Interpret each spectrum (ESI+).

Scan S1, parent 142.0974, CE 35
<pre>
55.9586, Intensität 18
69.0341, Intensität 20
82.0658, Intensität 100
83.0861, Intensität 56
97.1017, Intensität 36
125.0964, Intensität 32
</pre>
The ion is C6H12N3O+. The spectrum may be mixed. Observed at 3.6 min.

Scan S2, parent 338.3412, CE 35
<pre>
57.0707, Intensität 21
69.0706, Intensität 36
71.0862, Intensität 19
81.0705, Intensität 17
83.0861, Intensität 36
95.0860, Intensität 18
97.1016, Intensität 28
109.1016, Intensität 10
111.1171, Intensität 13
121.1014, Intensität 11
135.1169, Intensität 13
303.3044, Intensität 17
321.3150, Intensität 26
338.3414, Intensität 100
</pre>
Likely formula C22H43NO ([M+H]+, ion C22H44NO+). Class: Fatty Acyls. Observed at 3.6 min.
Peak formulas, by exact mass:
57.0707 = C4H9+
69.0706 = C5H9+
71.0862 = C5H11+
81.0705 = C6H9+
83.0861 = C6H11+
95.0860 = C7H11+
97.1016 = C7H13+
109.1016 = C8H13+
111.1171 = C8H15+
121.1014 = C9H13+
135.1169 = C10H15+
338.3414 = C22H44NO+ precursor

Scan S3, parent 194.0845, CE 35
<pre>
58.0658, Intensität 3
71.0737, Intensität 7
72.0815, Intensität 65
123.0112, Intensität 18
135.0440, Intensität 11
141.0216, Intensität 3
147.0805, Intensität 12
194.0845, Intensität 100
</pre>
Ion formula probably C7H16NO3S+. Observed at 3.6 min.
Peak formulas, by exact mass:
58.0658 = C3H8N+
72.0815 = C4H10N+
123.0112 = C3H7O3S+
194.0845 = C7H16NO3S+ precursor

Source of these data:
MS platform: Q Exactive
Run details: time: 12 hours; treatment: 13C7,15N-labelled homarine; latitude and longitude as deposited: 48.15 N, 123.01 W; method: HILIC positive mode DDA; setting: Puget Sound seawater, 8 m depth, summer; dose: 90 nM; material: marine particulate matter on filter
Project: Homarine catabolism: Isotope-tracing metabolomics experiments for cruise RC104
